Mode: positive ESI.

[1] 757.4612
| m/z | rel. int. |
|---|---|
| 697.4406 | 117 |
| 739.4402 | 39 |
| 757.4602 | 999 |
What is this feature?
Best ion formula, uncertain: C42H65N2O10+. A better scan would help confirm this. RT = 8.2 min.
Peaks:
  757.4602 precursor
  697.4406 C40H61N2O8+ loss of C2H4O2

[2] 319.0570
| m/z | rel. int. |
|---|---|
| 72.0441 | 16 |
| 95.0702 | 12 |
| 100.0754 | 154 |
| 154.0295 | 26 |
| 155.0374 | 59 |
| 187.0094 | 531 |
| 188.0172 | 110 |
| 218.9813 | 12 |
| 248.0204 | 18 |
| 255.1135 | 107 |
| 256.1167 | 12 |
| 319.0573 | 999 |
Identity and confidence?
Likely formula C10H20N2O2S3 ([M+Na]+, ion C10H20N2NaO2S3+). RT = 8.1 min.
Peaks:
  319.0573 precursor
  255.1135 C10H20N2NaO2S+ loss of S2
  188.0172 C5H11NNaOS2+
  154.0295 C5H9NNaOS+
  100.0754 C5H10NO+
Ranked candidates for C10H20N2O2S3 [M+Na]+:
  CCN(CC)C(=O)SSSC(=O)N(CC)CC (in silico), p=20%
  not listed, p=80%

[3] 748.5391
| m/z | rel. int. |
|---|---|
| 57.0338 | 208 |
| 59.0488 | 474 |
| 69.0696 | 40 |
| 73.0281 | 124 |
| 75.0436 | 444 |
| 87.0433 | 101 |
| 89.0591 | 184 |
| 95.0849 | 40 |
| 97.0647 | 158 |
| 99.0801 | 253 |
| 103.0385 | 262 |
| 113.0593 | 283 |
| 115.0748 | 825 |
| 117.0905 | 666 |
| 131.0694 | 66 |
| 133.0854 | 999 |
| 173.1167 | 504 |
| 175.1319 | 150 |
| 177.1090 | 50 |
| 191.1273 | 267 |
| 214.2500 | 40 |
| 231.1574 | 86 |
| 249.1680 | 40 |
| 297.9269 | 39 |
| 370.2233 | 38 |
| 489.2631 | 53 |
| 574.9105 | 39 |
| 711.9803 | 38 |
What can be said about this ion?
Likely formula C36H74O14 ([M+NH4]+, ion C36H78NO14+). RT = 8.1 min.
Peaks:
  249.1680 C12H25O5+
  231.1574 C12H23O4+
  191.1273 C9H19O4+
  175.1319 C9H19O3+
  173.1167 C9H17O3+
  133.0854 C6H13O3+
  131.0694 C6H11O3+
  117.0905 C6H13O2+
  115.0748 C6H11O2+
  113.0593 C6H9O2+
  103.0385 C4H7O3+
  99.0801 C6H11O+
  97.0647 C6H9O+
  89.0591 C4H9O2+
  87.0433 C4H7O2+
  75.0436 C3H7O2+
  73.0281 C3H5O2+
  59.0488 C3H7O+
  57.0338 C3H5O+
Ranked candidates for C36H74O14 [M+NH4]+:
  CC(O)COC(C)COC(C)COC(C)COC(C)COC(C)COC(C)COC(C)COC(C)COC(C)COC(C)COCC(O)CO (in silico), p=4%
  OCCCOCCCOCCCOCCCOCC(COCCCOCCCOCCCOCCCO)OCCCOCCCOCCCO, p=3%
  CC(O)COC(C)COC(C)COC(C)COC(C)COC(C)COC(C)COC(C)COC(C)COC(C)COC(C)COC(CO)CO (in silico), p=3%
  not listed, p=90%

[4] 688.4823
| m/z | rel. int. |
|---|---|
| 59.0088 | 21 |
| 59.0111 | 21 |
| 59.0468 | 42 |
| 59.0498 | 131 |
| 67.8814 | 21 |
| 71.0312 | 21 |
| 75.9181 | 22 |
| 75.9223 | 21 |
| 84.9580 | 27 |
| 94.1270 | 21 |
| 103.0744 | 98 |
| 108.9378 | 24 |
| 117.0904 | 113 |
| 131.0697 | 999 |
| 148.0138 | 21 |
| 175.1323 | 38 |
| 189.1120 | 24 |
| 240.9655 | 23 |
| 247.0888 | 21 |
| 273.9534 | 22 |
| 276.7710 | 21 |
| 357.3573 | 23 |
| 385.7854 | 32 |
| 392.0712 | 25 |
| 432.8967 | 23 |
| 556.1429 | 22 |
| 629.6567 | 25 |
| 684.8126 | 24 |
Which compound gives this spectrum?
Likely formula C33H66O13 ([M+NH4]+, ion C33H70NO13+). A better scan would help confirm this. RT = 8.7 min.
Peaks:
  131.0697 C6H11O3+
  117.0904 C6H13O2+
  103.0744 C5H11O2+
  59.0498 C3H7O+
Ranked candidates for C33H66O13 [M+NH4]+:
  CC(O)COC(C)COC(C)COC(C)COC(C)COC(C)COC(C)COC(C)COC(C)COC(C)COC(C)C(=O)O (in silico), p=9%
  CC(O)COC(C)COC(C)COC(C)COC(C)COC(C)COC(C)COC(C)COC(C)COC(C)COCCC(=O)O, p=7%
  not listed, p=84%

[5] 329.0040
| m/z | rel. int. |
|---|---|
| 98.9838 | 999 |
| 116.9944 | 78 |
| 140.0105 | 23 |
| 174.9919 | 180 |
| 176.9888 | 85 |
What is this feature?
Best ion formula, uncertain: C9H19Cl3O4P+. The selected precursor is its M+2 isotope peak. RT = 8.1 min

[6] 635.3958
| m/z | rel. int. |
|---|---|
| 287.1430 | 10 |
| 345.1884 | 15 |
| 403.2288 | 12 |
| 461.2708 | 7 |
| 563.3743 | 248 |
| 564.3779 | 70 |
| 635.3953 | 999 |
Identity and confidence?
Likely formula C30H60O12 ([M+Na]+, ion C30H60NaO12+). This ion alone may not settle the call. RT = 8.3 min.
Peaks:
  635.3953 precursor
  563.3743 C27H56NaO10+ loss of C3H4O2
  403.2288 C18H36NaO8+
  345.1884 C17H29O7+

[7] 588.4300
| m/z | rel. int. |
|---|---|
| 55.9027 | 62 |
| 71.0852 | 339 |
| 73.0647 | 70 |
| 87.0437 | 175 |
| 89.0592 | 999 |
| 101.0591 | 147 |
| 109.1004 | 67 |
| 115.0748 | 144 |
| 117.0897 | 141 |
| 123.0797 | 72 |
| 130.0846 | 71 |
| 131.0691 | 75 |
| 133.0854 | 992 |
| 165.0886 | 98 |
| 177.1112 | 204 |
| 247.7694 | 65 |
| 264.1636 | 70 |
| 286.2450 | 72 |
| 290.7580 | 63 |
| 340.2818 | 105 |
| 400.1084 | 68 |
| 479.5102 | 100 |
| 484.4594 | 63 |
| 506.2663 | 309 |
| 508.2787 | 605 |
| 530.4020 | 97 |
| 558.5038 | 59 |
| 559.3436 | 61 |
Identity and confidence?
Best ion formula, uncertain: C28H62NO11+. Class: Organooxygen compounds. RT = 8.7 min.
Peaks:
  177.1112 C8H17O4+
  133.0854 C6H13O3+
  131.0691 C6H11O3+
  123.0797 C8H11O+
  117.0897 C6H13O2+
  115.0748 C6H11O2+
  109.1004 C8H13+
  101.0591 C5H9O2+
  89.0592 C4H9O2+
  87.0437 C4H7O2+
  73.0647 C4H9O+
  71.0852 C5H11+
Ranked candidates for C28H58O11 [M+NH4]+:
  CCCCCCCCOCCOCCOCCOCCOCCOCCOCCOCCOCCOCCO, p=30%
  not listed, p=70%

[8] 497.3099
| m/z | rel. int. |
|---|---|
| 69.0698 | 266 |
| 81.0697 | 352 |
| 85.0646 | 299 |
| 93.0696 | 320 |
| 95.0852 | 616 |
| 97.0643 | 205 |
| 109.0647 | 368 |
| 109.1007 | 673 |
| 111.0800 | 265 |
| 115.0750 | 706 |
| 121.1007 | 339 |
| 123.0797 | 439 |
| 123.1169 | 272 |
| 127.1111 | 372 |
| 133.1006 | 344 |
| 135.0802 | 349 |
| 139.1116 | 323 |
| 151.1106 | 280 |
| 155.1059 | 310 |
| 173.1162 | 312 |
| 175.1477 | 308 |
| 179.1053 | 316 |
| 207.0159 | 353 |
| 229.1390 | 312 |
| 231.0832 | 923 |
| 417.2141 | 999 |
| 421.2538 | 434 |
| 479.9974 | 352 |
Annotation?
Best ion formula, uncertain: C27H45O8+. RT = 8.6 min.
Peaks:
  179.1053 C11H15O2+
  175.1477 C13H19+
  173.1162 C9H17O3+
  155.1059 C9H15O2+
  151.1106 C10H15O+
  139.1116 C9H15O+
  135.0802 C9H11O+
  133.1006 C10H13+
  127.1111 C8H15O+
  123.1169 C9H15+
  123.0797 C8H11O+
  121.1007 C9H13+
  115.0750 C6H11O2+
  111.0800 C7H11O+
  109.1007 C8H13+
  109.0647 C7H9O+
  97.0643 C6H9O+
  95.0852 C7H11+
  93.0696 C7H9+
  85.0646 C5H9O+
  81.0697 C6H9+
  69.0698 C5H9+
Ranked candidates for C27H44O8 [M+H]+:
  Pregnanediol glucuronide, CC(O)C1CCC2C3CCC4CC(OC5OC(C(=O)O)C(O)C(O)C5O)CCC4(C)C3CCC12C, p=15%
  not listed, p=85%

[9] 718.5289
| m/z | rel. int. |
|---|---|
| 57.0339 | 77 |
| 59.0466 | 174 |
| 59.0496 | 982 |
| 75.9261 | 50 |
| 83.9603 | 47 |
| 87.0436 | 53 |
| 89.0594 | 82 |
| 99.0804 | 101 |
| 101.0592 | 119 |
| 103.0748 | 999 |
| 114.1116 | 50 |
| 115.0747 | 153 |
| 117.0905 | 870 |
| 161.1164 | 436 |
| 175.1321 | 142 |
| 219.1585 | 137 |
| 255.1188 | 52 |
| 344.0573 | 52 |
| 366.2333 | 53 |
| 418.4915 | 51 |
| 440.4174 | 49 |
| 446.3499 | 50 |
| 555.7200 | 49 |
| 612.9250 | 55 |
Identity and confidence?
Likely formula C35H72O13 ([M+NH4]+, ion C35H76NO13+). Class: Organooxygen compounds. RT = 8.7 min.
Peaks:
  219.1585 C11H23O4+
  175.1321 C9H19O3+
  161.1164 C8H17O3+
  117.0905 C6H13O2+
  115.0747 C6H11O2+
  103.0748 C5H11O2+
  101.0592 C5H9O2+
  99.0804 C6H11O+
  89.0594 C4H9O2+
  87.0436 C4H7O2+
  59.0496 C3H7O+
  57.0339 C3H5O+

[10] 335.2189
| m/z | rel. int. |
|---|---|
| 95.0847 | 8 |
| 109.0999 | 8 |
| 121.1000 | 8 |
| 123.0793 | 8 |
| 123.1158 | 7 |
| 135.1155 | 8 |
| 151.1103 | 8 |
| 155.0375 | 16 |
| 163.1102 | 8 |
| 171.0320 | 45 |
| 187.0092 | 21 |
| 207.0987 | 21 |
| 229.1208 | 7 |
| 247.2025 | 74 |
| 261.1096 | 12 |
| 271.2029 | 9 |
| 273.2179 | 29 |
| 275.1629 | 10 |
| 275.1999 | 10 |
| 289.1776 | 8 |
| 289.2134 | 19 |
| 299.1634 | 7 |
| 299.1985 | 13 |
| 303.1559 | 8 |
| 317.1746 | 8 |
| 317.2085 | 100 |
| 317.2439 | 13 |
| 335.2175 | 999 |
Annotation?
Likely formula C18H32O4 ([M+Na]+, ion C18H32NaO4+). A better scan would help confirm this. RT = 8.5 min.
Peaks:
  335.2175 precursor
  317.2085 C18H30NaO3+ loss of H2O
  289.2134 C17H30NaO2+ loss of CH2O2
  275.1999 C18H27O2+ loss of H5NaO2
  273.2179 C17H30NaO+ loss of CH2O3
  271.2029 C17H28NaO+ loss of CH2O2 + H2O
  247.2025 C15H28NaO+ loss of C3H4O3
  207.0987 C10H16NaO3+
  163.1102 C11H15O+
  151.1103 C10H15O+
  135.1155 C10H15+
  123.1158 C9H15+
  123.0793 C8H11O+
  121.1000 C9H13+
  109.0999 C8H13+
  95.0847 C7H11+

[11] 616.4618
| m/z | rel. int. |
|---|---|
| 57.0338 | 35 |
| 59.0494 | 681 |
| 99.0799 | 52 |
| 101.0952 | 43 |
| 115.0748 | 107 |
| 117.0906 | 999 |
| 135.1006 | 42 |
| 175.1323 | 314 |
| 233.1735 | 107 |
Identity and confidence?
Likely PPG (10), CC(O)COC(C)COC(C)COC(C)COC(C)COC(C)COC(C)COC(C)COC(C)COC(C)CO (C30H62O11, [M+NH4]+). Class: Organooxygen compounds. RT = 8.4 min.
Peaks:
  233.1735 C12H25O4+
  175.1323 C9H19O3+
  135.1006 C6H15O3+
  117.0906 C6H13O2+
  115.0748 C6H11O2+
  101.0952 C6H13O+
  99.0799 C6H11O+
  59.0494 C3H7O+
Ranked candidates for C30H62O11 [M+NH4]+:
  PPG (10), CC(O)COC(C)COC(C)COC(C)COC(C)COC(C)COC(C)COC(C)COC(C)COC(C)CO, p=81%
  CC(O)COC(C)COC(C)COC(C)COC(C)COCC(C)OCC(C)OCC(C)OCC(C)OCC(C)O, p=6%
  not listed, p=13%

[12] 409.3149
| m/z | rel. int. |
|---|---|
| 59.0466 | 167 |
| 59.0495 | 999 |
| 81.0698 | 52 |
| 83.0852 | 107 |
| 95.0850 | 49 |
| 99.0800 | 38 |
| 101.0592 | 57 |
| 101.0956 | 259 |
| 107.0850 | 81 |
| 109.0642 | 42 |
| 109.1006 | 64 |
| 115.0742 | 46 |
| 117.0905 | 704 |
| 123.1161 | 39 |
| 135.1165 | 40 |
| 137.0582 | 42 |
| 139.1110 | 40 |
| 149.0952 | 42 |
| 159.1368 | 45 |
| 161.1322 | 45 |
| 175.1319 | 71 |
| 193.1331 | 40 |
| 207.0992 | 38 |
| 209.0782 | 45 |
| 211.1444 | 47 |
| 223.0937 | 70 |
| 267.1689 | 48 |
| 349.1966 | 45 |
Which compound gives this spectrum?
Likely formula C21H44O7 ([M+H]+, ion C21H45O7+). Class: Organooxygen compounds. RT = 8.5 min.
Peaks:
  175.1319 C9H19O3+
  161.1322 C12H17+
  159.1368 C9H19O2+
  149.0952 C10H13O+
  139.1110 C9H15O+
  135.1165 C10H15+
  117.0905 C6H13O2+
  115.0742 C6H11O2+
  109.1006 C8H13+
  109.0642 C7H9O+
  107.0850 C8H11+
  101.0956 C6H13O+
  101.0592 C5H9O2+
  95.0850 C7H11+
  83.0852 C6H11+
  81.0698 C6H9+
  59.0495 C3H7O+
Ranked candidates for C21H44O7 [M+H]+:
  CC(O)COC(C)COC(C)COC(C)COC(C)COC(C)COC(C)C (in silico), p=9%
  CC(C)OC(C)COC(C)COC(C)COC(C)COC(C)COC(C)CO, p=4%
  not listed, p=87%

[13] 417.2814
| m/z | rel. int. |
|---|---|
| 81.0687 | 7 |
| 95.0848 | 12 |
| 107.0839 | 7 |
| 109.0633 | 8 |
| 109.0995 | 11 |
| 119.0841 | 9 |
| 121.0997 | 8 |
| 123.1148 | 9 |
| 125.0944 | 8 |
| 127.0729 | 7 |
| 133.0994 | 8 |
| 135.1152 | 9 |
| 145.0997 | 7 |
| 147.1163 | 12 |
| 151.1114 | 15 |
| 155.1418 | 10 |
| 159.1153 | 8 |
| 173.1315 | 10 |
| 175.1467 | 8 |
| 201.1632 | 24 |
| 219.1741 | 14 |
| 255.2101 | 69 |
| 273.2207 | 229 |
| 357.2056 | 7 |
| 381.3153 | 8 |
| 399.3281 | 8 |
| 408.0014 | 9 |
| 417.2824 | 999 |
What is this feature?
Likely formula C20H42O7 ([M+Na]+, ion C20H42NaO7+). This ion alone may not settle the call. RT = 8.6 min.
Peaks:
  417.2824 precursor
  273.2207 C19H29O+
  219.1741 C15H23O+
  201.1632 C15H21+
  173.1315 C13H17+
  155.1418 C10H19O+
  151.1114 C10H15O+
  147.1163 C11H15+
  95.0848 C7H11+

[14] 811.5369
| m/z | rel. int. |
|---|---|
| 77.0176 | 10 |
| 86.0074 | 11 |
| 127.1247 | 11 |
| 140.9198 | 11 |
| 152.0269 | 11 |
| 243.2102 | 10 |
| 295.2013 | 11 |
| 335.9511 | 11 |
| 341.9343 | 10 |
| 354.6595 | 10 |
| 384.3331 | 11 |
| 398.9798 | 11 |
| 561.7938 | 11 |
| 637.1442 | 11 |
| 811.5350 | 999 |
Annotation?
Best ion formula, uncertain: C39H80NaO15+. This ion alone may not settle the call. RT = 8.6 min

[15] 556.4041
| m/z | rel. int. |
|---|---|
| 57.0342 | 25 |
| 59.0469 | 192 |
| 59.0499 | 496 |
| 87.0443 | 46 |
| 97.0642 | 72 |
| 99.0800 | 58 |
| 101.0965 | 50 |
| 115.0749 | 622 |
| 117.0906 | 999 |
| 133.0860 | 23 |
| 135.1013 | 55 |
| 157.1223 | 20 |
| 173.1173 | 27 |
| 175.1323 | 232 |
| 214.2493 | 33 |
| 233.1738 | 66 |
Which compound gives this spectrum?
Likely formula C27H54O10 ([M+NH4]+, ion C27H58NO10+). Class: Organooxygen compounds. RT = 8.1 min.
Peaks:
  233.1738 C12H25O4+
  175.1323 C9H19O3+
  135.1013 C6H15O3+
  117.0906 C6H13O2+
  115.0749 C6H11O2+
  101.0965 C6H13O+
  99.0800 C6H11O+
  97.0642 C6H9O+
  87.0443 C4H7O2+
  59.0499 C3H7O+

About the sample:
Source given for the study: environmental samples
MS platform: LTQ Orbitrap Elite
Study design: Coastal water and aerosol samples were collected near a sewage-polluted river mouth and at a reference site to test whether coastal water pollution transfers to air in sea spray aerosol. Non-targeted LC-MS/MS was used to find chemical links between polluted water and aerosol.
Sample: material: sea spray aerosol on filter
Study: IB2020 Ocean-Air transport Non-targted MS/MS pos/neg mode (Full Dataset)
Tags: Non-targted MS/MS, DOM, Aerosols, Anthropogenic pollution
